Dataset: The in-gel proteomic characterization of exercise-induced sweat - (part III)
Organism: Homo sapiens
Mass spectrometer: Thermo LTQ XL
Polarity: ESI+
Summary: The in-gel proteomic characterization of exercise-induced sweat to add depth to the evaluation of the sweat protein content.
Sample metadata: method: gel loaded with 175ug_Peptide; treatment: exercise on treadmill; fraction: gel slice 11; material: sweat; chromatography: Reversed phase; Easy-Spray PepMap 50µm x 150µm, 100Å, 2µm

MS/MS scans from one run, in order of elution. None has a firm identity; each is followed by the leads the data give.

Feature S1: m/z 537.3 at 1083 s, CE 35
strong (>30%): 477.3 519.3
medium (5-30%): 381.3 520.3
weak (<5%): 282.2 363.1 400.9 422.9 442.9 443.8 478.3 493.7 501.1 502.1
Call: Ion formula probably C33H46O4P+. The call may need more than this one scan.

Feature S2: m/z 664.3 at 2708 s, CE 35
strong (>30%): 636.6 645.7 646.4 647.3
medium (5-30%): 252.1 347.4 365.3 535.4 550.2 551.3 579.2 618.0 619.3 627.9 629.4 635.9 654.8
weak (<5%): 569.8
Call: Ion formula probably C38H50NO9+. The call may need more than this one scan.

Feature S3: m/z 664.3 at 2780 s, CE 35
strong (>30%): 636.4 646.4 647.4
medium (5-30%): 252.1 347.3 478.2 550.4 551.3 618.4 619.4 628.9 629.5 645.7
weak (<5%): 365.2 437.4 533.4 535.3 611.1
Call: Ion formula probably C38H50NO9+. The call may need more than this one scan.

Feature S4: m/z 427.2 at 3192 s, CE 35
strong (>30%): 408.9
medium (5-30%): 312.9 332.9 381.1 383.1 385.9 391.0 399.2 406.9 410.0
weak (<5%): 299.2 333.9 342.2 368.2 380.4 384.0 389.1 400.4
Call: Ion formula probably C24H36NaO5+. The call may need more than this one scan.

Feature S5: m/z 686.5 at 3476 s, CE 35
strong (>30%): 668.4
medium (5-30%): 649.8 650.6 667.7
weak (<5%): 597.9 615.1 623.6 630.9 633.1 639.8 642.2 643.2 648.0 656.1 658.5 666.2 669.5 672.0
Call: A weak lead: PE 30:0, C35H70NO8P, [M+Na]+. The call may need more than this one scan. Confidence 0.59.

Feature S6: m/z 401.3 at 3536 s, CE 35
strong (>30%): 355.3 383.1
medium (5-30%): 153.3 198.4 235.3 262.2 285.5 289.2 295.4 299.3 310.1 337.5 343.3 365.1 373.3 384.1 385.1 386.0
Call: Ion formula probably C25H37O4+. The call may need more than this one scan.

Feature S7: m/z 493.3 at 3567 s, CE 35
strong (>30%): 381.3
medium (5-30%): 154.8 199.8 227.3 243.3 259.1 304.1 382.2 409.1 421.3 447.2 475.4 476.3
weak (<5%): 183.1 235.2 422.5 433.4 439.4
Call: Ion formula probably C26H46NaO7+. The call may need more than this one scan. Confidence 0.83.

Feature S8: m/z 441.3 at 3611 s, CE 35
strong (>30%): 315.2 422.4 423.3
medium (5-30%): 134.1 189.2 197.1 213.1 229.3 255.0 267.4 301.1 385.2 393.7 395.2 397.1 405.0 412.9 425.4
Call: Ion formula probably C26H42NaO4+. The call may need more than this one scan.
